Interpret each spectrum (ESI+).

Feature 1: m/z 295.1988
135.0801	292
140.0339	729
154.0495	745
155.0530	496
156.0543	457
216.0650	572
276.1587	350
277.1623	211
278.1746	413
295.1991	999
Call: No confident match or formula. Observed at 355 s.

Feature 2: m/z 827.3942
337.1401	88 (C19H22NaO4+)
353.0985	92 (C18H18NaO6+)
405.1297	45 (C22H22NaO6+)
425.1923	999 (C23H30NaO6+)
426.1955	159
431.1450	182 (C24H24NaO6+)
827.3855	233
Call: Ion formula probably C46H60NaO12+. Estimated probability 0.84. Observed at 367 s.

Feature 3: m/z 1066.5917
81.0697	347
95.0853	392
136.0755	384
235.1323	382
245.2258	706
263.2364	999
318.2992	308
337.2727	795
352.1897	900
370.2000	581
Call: Fragments with one fitting formula: 136.0755 C8H10NO+, 95.0853 C7H11+, 81.0697 C6H9+. Often a marker: 136.0755 (tyrosine immonium); isomers are possible. Observed at 365 s.

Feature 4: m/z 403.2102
86.0598	240
89.0595	330
139.0387	999 (C7H7O3+)
143.0853	327 (C11H11+)
146.0808	353
285.1479	301 (C18H21O3+)
297.1478	351 (C19H21O3+)
306.2784	254
315.1584	257 (C19H23O4+ (C4H8O2 lost))
403.2097	877 (C23H31O6+ (precursor))
Call: Likely Citreoviridin, COc1cc(=O)oc(C=CC=CC=CC(C)=CC2(C)OC(C)C(C)(O)C2O)c1C or a close isomer (C23H30O6, [M+H]+). Estimated probability 0.82. Observed at 382 s.
Ranked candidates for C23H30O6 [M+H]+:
  Citreoviridin, COc1cc(=O)oc(C=CC=CC=CC(C)=CC2(C)OC(C)C(C)(O)C2O)c1C: 48%
  Citreoviridin 1b, COc1cc(C=CC=CC=CC(C)=CC2(C)OC(C)C(C)(O)C2O)oc(=O)c1C: 24%
  other: 28%

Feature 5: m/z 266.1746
69.0698	285 (C5H9+)
100.0391	383 (C4H6NO2+)
126.0183	185 (C5H4NO3+)
144.0288	398
154.0494	740 (C7H8NO3+)
156.0651	358 (C7H10NO3+)
168.0650	219 (C8H10NO3+ (C7H14 lost))
192.1015	262 (C11H14NO2+ (C4H10O lost))
248.1638	724 (C15H22NO2+ (H2O lost))
266.1744	999 (C15H24NO3+ (precursor))
Call: C15H24NO3+; most likely C15H23NO3 as [M+H]+. No structure assigned. Estimated probability 0.79. Observed at 371 s.

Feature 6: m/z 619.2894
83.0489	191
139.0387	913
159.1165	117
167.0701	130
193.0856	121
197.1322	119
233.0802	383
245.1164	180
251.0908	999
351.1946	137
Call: Tentative formulas, best first: C36H43O9+ (97% of fragment height). The first would be C36H42O9 as [M+H]+. Assuming C36H43O9+: main product ions: 351.1946 C23H27O3+, 251.0908 C13H15O5+, 245.1164 C15H17O3+, 233.0802 C13H13O4+, 197.1322 C15H17+, 193.0856 C11H13O3+, 167.0701 C9H11O3+, 159.1165 C12H15+, 139.0387 C7H7O3+, 83.0489 C5H7O+. Observed at 371 s.

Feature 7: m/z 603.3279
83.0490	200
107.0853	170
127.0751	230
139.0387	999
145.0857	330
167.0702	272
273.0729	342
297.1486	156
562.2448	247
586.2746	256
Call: Fragments with one fitting formula: 167.0702 C9H11O3+, 145.0857 C7H13O3+, 139.0387 C7H7O3+, 127.0751 C7H11O2+, 107.0853 C8H11+, 83.0490 C5H7O+. Observed at 372 s.

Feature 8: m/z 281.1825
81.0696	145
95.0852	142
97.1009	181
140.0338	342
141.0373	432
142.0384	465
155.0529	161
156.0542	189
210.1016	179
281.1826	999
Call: Fragments with one fitting formula: 97.1009 C7H13+, 95.0852 C7H11+, 81.0696 C6H9+. Observed at 357 s.

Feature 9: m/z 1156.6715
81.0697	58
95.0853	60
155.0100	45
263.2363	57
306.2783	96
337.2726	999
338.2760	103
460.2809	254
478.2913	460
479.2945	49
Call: Fragments with one fitting formula: 95.0853 C7H11+, 81.0697 C6H9+. Observed at 372 s.

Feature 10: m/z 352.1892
81.0697	356 (C6H9+)
107.0489	397 (C7H7O+)
216.0651	999 (C12H10NO3+)
217.0684	722
230.0807	538 (C13H12NO3+)
231.0840	508
261.2207	378
296.1273	305 (C18H18NO3+ (C4H8 lost))
297.1306	762
352.1897	556 (C22H26NO3+ (precursor))
Call: Ion formula probably C22H26NO3+. Estimated probability 0.58. Observed at 354 s.

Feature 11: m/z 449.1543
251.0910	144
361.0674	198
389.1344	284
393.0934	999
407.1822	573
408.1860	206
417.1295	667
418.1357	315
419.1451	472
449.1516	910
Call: Precursor loses CH2O to 419.1451, CH4O to 417.1295, C2H4O2 to 389.1344. Observed at 367 s.

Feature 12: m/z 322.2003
109.1010	167 (C8H13+)
154.0495	398 (C7H8NO3+)
168.0651	256 (C8H10NO3+)
202.0858	143
203.0935	138 (C12H13NO2+•)
230.1171	999
244.1326	169 (C15H18NO2+ (C3H10O2 lost))
259.1561	201 (C16H21NO2+•)
280.1805	345
290.1743	759 (C17H24NO3+ (CH4O lost))
Call: C18H28NO4+; most likely C18H27NO4 as [M+H]+. No structure assigned. Estimated probability 0.98. Observed at 377 s.

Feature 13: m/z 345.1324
127.0387	178 (C6H7O3+)
139.0387	64 (C7H7O3+)
189.0906	70 (C12H13O2+)
191.1063	71 (C12H15O2+)
207.1011	761 (C12H15O3+)
208.1045	59
219.1010	999 (C13H15O3+)
220.1043	81
328.1171	217
345.1322	945 (C19H21O6+ (precursor))
Call: C19H21O6+; most likely C19H20O6 as [M+H]+. No structure assigned. Estimated probability 0.74. Observed at 368 s.

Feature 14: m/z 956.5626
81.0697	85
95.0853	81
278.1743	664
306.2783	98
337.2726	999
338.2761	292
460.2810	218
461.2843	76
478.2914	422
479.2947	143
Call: Fragments with one fitting formula: 95.0853 C7H11+, 81.0697 C6H9+. Observed at 372 s.

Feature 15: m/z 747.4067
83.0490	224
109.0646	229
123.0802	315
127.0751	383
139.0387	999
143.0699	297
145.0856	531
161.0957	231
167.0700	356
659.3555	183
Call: Tentative formulas, best first: C44H59O10+ (96% of fragment height); C42H60NaO10+ (96% of fragment height). Fragments with one fitting formula: 145.0856 C7H13O3+, 143.0699 C7H11O3+, 139.0387 C7H7O3+, 127.0751 C7H11O2+, 123.0802 C8H11O+, 109.0646 C7H9O+, 83.0490 C5H7O+. Observed at 372 s.

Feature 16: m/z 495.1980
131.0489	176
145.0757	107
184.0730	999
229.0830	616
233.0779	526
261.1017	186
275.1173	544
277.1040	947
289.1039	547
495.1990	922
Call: Tentative formulas, best first: C24H27N6O6+ (90% of fragment height). Fragments with one fitting formula: 145.0757 C9H9N2+. Observed at 378 s.

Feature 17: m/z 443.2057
152.0703	365
165.0906	294 (C10H13O2+)
207.1011	528 (C12H15O3+)
217.0857	311 (C13H13O3+)
217.1213	247 (C14H17O2+)
235.1321	179 (C14H19O3+)
245.1166	523 (C15H17O3+)
263.1272	999 (C15H19O4+)
273.1115	740 (C16H17O4+)
291.1218	976 (C16H19O5+)
Call: Ion formula probably C25H31O7+. Estimated probability 0.73. Observed at 358 s.

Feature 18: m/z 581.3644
237.1455	42 (C12H22NaO3+)
367.2079	407 (C18H32NaO6+)
368.2114	39
581.3641	999 (C30H54NaO9+ (precursor))
Call: C30H54NaO9+; most likely C30H54O9 as [M+Na]+. No structure assigned. Another ion of the same compound would help confirm this. Estimated probability 0.87. Observed at 369 s.

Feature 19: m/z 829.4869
113.0207	80 (C3H6NaO3+)
169.0468	83 (C6H10NaO4+)
185.0418	111 (C6H10NaO5+)
201.0365	236 (C6H10NaO6+)
425.2000	75
426.1971	123
427.1989	70
453.2810	186 (C23H42NaO7+)
551.3549	80
829.4926	999 (C41H74NaO15+ (precursor))
Call: [M+Na]+ of C41H74O15; a weak lead is CCC(C)CC(C)CC(C)C(OC1OC(CO)C(O)C(O)C1O)C(C)C=C(C)C(O)C(C)C=C(C)C(O)C(C)C=C(C)C(=O)OC(CO)C(O)C(O)C(O)CO or something close to it. Likely class: Prenol lipids. Estimated probability 0.50. Observed at 371 s.

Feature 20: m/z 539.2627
83.0490	153 (C5H7O+)
127.0752	151 (C7H11O2+)
139.0387	424 (C7H7O3+)
145.0856	163 (C7H13O3+)
151.0751	890 (C9H11O2+)
201.0908	206 (C13H13O2+)
229.0855	564 (C14H13O3+)
261.1114	270 (C15H17O4+)
275.0886	201
289.1064	999 (C16H17O5+)
Call: Ion formula probably C31H39O8+. Estimated probability 0.63. Observed at 361 s.

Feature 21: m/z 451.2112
109.0646	550 (C7H9O+)
143.0853	545 (C11H11+)
161.0958	329 (C11H13O+)
165.0543	515 (C9H9O3+)
219.1008	405 (C13H15O3+)
247.0958	321 (C14H15O4+)
275.0909	598 (C15H15O5+)
351.1303	353
433.2010	389 (C27H29O5+ (H2O lost))
451.2128	999 (C27H31O6+ (precursor))
Call: Ion formula probably C27H31O6+. Estimated probability 0.63. Observed at 376 s.

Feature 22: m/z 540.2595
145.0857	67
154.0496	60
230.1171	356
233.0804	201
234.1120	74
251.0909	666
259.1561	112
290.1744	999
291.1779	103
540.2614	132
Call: Tentative formulas, best first: C30H38NO8+ (92% of fragment height). Assuming C30H38NO8+: fragment formulas: 290.1744 C17H24NO3+, 251.0909 C13H15O5+, 234.1120 C13H16NO3+, 233.0804 C13H13O4+, 230.1171 C14H16NO2+, 154.0496 C7H8NO3+, 145.0857 C7H13O3+. Observed at 372 s.

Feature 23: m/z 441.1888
181.0855	59 (C10H13O3+)
189.0907	59 (C12H13O2+)
193.0856	58 (C11H13O3+)
207.1012	610 (C12H15O3+)
208.1046	44
219.1011	253 (C13H15O3+)
223.0959	94 (C12H15O4+)
235.0960	39 (C13H15O4+)
398.1710	54
441.1896	999 (C25H29O7+ (precursor))
Call: C25H29O7+; most likely C25H28O7 as [M+H]+. No structure assigned. Estimated probability 0.85. Observed at 380 s.

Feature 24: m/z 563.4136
81.0697	169 (C6H9+)
95.0853	288 (C7H11+)
109.1010	256 (C8H13+)
123.1165	208 (C9H15+)
163.1477	202 (C12H19+)
165.1634	258 (C12H21+)
189.1633	294 (C14H21+)
207.1739	258 (C14H23O+)
311.2208	999
329.2314	432 (C18H33O5+)
Call: Ion formula probably C30H59O9+. Another ion of the same compound would help confirm this. Estimated probability 0.53. Observed at 356 s.

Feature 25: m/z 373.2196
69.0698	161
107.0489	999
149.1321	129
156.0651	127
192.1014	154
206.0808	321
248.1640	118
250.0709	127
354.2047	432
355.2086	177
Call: Ion formula C22H30NO4+; adduct and structure open. What was isolated is the M+1 isotope of that ion. Estimated probability 0.93. Observed at 382 s.

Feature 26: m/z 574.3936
95.0853	372 (C7H11+)
107.0853	287 (C8H11+)
121.1010	309 (C9H13+)
135.1166	533 (C10H15+)
177.1634	795 (C13H21+)
195.1377	315 (C12H19O2+)
195.1741	279 (C13H23O+)
241.1792	296 (C14H25O3+)
309.2052	999 (C18H29O4+)
327.2157	913 (C18H31O5+)
Call: Ion formula probably C30H56NO9+. Estimated probability 0.76. Observed at 363 s.

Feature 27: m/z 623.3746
235.1663	184 (C13H24NaO2+)
367.2080	548 (C18H32NaO6+)
368.2115	51
623.3743	999 (C32H56NaO10+ (precursor))
Call: C32H56NaO10+; most likely C32H56O10 as [M+Na]+. No structure assigned. Estimated probability 0.74. Observed at 364 s.

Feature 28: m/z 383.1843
83.0490	394 (C5H7O+)
121.1010	148 (C9H13+)
139.0388	999 (C7H7O3+)
173.0958	383 (C12H13O+)
211.1114	176 (C15H15O+)
218.0808	256
230.0806	117
262.0705	274
312.1592	133
366.2065	426
Call: C23H27O5+; most likely C23H26O5 as [M+H]+. No structure assigned. Estimated probability 0.84. Observed at 379 s.

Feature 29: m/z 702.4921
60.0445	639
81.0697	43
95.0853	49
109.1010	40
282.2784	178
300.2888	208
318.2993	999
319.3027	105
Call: Tentative formulas, best first: C41H68NO8+ (89% of fragment height). The first would be C41H67NO8 as [M+H]+. Assuming C41H68NO8+: fragments: 318.2993 C18H40NO3+, 300.2888 C18H38NO2+, 282.2784 C18H36NO+, 109.1010 C8H13+, 95.0853 C7H11+, 81.0697 C6H9+, 60.0445 C2H6NO+. Observed at 360 s.

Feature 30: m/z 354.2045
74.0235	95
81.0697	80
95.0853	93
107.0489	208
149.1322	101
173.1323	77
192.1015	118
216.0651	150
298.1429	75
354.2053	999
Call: Tentative formulas, best first: C22H28NO3+ (100% of fragment height). Precursor loses C4H8 to 298.1429. Fragments with one fitting formula: 173.1323 C13H17+, 149.1322 C11H17+, 107.0489 C7H7O+, 95.0853 C7H11+, 81.0697 C6H9+, 74.0235 C2H4NO2+. Observed at 383 s.

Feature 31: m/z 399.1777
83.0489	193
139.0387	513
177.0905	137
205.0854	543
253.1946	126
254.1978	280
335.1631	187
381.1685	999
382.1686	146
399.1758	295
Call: Tentative formulas, best first: C23H27O6+ (85% of fragment height). Assuming C23H27O6+: assigned ions: 381.1685 C23H25O5+, 335.1631 C22H23O3+, 253.1946 C19H25+, 205.0854 C12H13O3+, 177.0905 C11H13O2+, 139.0387 C7H7O3+, 83.0489 C5H7O+. Precursor loses H2O to 381.1685, CH2O2 + H2O to 335.1631. Observed at 358 s.

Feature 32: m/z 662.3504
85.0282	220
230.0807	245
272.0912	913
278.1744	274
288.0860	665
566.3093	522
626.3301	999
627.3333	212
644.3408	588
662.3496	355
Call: Tentative formulas, best first: C35H52NO11+ (92% of fragment height). Assuming C35H52NO11+: peaks explained: 644.3408 C35H50NO10+, 626.3301 C35H48NO9+, 566.3093 C33H44NO7+, 288.0860 C15H14NO5+, 278.1744 C16H24NO3+, 272.0912 C15H14NO4+, 230.0807 C13H12NO3+, 85.0282 C4H5O2+. Precursor loses H2O to 644.3408, 2 H2O to 626.3301. Observed at 366 s.

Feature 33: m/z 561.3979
95.0853	359 (C7H11+)
109.1010	299 (C8H13+)
119.0853	258 (C9H11+)
121.1009	262 (C9H13+)
161.1321	643 (C12H17+)
189.1634	280 (C14H21+)
215.1637	478 (C12H23O3+)
293.2104	511 (C18H29O3+)
311.2208	999 (C18H31O4+)
329.2314	272 (C18H33O5+)
Call: C30H57O9+; most likely C30H56O9 as [M+H]+. No structure assigned. Estimated probability 0.85. Observed at 362 s.

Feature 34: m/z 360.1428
127.0387	187 (C6H7O3+)
139.0388	106 (C7H7O3+)
157.0645	109 (C11H9O+)
185.0594	294 (C12H9O2+)
189.0907	151 (C12H13O2+)
199.0750	100 (C13H11O2+)
213.0541	90 (C13H9O3+)
217.0855	445 (C13H13O3+)
245.0803	999 (C14H13O4+)
263.0908	104 (C14H15O5+ (C5H7NO lost))
Call: Ion formula probably C19H22NO6+. Estimated probability 0.88. Observed at 354 s.

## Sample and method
Study organism: Alternaria
Acquired on: Q Exactive
Study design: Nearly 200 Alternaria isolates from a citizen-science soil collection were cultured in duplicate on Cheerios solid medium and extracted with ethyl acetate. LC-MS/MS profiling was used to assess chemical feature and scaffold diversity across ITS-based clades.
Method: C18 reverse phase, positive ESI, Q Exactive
Material: fungal culture extract
Extract: ethyl acetate
Time: 3 weeks
Study: Chemical and Genetic Fungal Diversity
